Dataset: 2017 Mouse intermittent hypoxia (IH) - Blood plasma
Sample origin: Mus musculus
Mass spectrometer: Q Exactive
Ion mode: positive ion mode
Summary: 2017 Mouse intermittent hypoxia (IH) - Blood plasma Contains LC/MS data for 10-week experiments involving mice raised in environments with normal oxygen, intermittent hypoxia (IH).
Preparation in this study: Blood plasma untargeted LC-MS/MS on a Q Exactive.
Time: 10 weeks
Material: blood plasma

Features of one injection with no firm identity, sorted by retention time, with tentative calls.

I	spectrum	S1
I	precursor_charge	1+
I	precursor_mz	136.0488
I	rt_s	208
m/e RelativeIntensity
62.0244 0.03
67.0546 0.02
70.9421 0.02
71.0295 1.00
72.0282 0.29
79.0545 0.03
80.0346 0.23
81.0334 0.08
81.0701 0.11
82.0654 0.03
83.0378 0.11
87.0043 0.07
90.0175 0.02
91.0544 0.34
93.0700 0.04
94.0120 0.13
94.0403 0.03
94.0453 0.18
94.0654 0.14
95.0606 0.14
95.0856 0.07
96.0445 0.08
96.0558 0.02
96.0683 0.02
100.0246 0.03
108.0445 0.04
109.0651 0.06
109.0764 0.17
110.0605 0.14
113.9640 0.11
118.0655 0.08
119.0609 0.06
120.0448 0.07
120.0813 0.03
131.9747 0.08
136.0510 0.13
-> Fragments with one fitting formula: 81.0701 C6H9+.

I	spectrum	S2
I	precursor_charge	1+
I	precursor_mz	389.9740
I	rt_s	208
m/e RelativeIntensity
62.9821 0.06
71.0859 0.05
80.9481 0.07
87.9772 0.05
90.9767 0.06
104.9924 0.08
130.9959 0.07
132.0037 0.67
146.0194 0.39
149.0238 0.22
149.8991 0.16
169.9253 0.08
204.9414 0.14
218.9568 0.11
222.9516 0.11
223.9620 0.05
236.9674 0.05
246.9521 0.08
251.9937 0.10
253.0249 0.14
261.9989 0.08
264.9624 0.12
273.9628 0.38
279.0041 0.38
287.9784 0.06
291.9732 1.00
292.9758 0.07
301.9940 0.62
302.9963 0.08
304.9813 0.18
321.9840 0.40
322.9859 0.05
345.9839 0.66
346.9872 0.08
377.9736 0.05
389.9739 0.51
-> Mass differences fit CO2 to 345.9839. Fragments with one fitting formula: 71.0859 C5H11+.

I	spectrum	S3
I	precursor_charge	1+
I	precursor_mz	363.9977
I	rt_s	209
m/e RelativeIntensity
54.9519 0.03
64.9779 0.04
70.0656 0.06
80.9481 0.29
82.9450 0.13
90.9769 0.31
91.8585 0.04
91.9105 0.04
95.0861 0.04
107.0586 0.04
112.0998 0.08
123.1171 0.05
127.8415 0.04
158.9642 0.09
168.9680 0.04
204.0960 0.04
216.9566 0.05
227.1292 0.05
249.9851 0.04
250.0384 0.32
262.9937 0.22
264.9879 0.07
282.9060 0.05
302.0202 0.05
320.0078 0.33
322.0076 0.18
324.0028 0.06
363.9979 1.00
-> Mass differences fit CO2 to 320.0078. Fragments with one fitting formula: 123.1171 C9H15+, 95.0861 C7H11+, 70.0656 C4H8N+.
